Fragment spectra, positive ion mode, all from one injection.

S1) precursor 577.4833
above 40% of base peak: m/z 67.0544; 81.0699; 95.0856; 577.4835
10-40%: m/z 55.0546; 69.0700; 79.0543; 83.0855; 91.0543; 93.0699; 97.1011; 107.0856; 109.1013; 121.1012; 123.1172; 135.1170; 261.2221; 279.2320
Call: Ion formula C36H65O5+; adduct and structure open. This scan alone may not settle the call. Retention time: 8.9 min.
Peak assignments: m/z 577.4835 C36H65O5+ (precursor); m/z 279.2320 C18H31O2+; m/z 261.2221 C18H29O+; m/z 135.1170 C10H15+; m/z 123.1172 C9H15+; m/z 121.1012 C9H13+; m/z 109.1013 C8H13+; m/z 107.0856 C8H11+; m/z 97.1011 C7H13+; m/z 95.0856 C7H11+; m/z 93.0699 C7H9+; m/z 91.0543 C7H7+; m/z 83.0855 C6H11+; m/z 81.0699 C6H9+; m/z 79.0543 C6H7+; m/z 69.0700 C5H9+; m/z 67.0544 C5H7+; m/z 55.0546 C4H7+

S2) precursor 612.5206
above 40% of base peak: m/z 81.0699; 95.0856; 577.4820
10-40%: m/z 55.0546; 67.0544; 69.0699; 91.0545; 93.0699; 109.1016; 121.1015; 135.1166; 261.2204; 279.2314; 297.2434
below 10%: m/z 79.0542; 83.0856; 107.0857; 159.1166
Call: Best ion formula, uncertain: C36H70NO6+. Retention time: 8.9 min.
Peak assignments: m/z 577.4820 C36H65O5+; m/z 297.2434 C18H33O3+; m/z 279.2314 C18H31O2+; m/z 261.2204 C18H29O+; m/z 159.1166 C12H15+; m/z 135.1166 C10H15+; m/z 121.1015 C9H13+; m/z 109.1016 C8H13+; m/z 107.0857 C8H11+; m/z 95.0856 C7H11+; m/z 93.0699 C7H9+; m/z 91.0545 C7H7+; m/z 83.0856 C6H11+; m/z 81.0699 C6H9+; m/z 79.0542 C6H7+; m/z 69.0699 C5H9+; m/z 67.0544 C5H7+; m/z 55.0546 C4H7+

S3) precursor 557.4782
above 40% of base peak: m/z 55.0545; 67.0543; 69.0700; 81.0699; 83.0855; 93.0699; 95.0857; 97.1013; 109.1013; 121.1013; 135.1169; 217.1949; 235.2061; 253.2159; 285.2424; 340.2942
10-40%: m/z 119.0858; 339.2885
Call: Tentative formulas, best first: C33H65O6+ (96% of fragment height). The first would be C33H64O6 as [M+H]+. Under C33H65O6+: fragments: 339.2885 C21H39O3+, 285.2424 C17H33O3+, 253.2159 C16H29O2+, 235.2061 C16H27O+, 217.1949 C16H25+, 135.1169 C10H15+, 121.1013 C9H13+, 119.0858 C9H11+, 109.1013 C8H13+, 97.1013 C7H13+, 95.0857 C7H11+, 93.0699 C7H9+, 83.0855 C6H11+, 81.0699 C6H9+, 69.0700 C5H9+, 67.0543 C5H7+, 55.0545 C4H7+. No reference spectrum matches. Retention time: 8.9 min.

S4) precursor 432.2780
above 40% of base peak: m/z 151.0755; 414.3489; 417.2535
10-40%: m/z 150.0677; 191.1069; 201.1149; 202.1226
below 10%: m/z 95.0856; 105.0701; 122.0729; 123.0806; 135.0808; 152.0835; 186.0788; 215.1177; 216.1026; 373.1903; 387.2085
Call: Small ions: 123.0806 C8H11O+, 105.0701 C8H9+, 95.0856 C7H11+. No formula scored well. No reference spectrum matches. Retention time: 8.9 min.

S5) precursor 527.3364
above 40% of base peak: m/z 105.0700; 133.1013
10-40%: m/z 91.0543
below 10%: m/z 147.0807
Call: Best ion formula, uncertain: C32H47O6+. Retention time: 9.1 min.
Peak assignments: m/z 147.0807 C10H11O+; m/z 133.1013 C10H13+; m/z 105.0700 C8H9+; m/z 91.0543 C7H7+

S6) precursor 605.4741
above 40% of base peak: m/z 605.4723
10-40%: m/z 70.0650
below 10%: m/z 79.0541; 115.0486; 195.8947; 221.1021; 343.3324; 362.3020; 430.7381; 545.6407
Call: Small ions: 79.0541 C6H7+, 70.0650 C4H8N+. Possible markers: 70.0650 (proline immonium). No formula scored well. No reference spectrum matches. Retention time: 9.1 min.

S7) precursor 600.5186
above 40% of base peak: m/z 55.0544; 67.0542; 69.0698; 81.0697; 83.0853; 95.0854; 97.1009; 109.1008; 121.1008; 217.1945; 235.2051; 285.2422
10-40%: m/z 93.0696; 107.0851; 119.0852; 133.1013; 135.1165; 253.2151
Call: Best ion formula, uncertain: C35H70NO6+. Retention time: 9.1 min.
Peak assignments: m/z 285.2422 C17H33O3+; m/z 253.2151 C16H29O2+; m/z 235.2051 C16H27O+; m/z 217.1945 C16H25+; m/z 135.1165 C10H15+; m/z 133.1013 C10H13+; m/z 121.1008 C9H13+; m/z 119.0852 C9H11+; m/z 109.1008 C8H13+; m/z 107.0851 C8H11+; m/z 97.1009 C7H13+; m/z 95.0854 C7H11+; m/z 93.0696 C7H9+; m/z 83.0853 C6H11+; m/z 81.0697 C6H9+; m/z 69.0698 C5H9+; m/z 67.0542 C5H7+; m/z 55.0544 C4H7+

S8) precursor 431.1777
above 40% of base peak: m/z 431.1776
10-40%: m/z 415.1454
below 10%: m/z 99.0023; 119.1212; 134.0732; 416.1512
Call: Best ion formula, uncertain: C26H27N2O2S+. This scan alone may not settle the call. Retention time: 9.4 min.

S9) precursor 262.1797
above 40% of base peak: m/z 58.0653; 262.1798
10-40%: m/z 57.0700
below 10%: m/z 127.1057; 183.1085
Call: Ion formula C16H24NO2+; adduct and structure open. Retention time: 9.6 min.
Structure candidates for C16H25NO3 [M+H-H2O]+, most likely first: Axomadol, COc1cccc(C2(O)CC(O)CCC2CN(C)C)c1: 0.26; something else: 0.74
Peak assignments: m/z 262.1798 C16H24NO2+ (precursor); m/z 58.0653 C3H8N+; m/z 57.0700 C4H9+

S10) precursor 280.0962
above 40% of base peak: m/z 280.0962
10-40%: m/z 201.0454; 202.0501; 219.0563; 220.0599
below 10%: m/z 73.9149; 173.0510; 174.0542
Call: Reads as calcium adduct ion (CaC11H18N3O3+). Retention time: 9.7 min.

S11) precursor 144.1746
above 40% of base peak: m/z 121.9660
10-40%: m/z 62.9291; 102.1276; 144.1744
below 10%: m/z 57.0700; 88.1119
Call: Best ion formula, uncertain: C9H22N+. Much of the strong signal is not assigned to this ion. Retention time: 10.0 min.

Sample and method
Source: Mus musculus
Mass spectrometer: Q Exactive
Method: Q Exactive
Strain: C57BL/6J
Material: feces
Title: Hyperglycemic Gut Antibiotic Resilience
MassIVE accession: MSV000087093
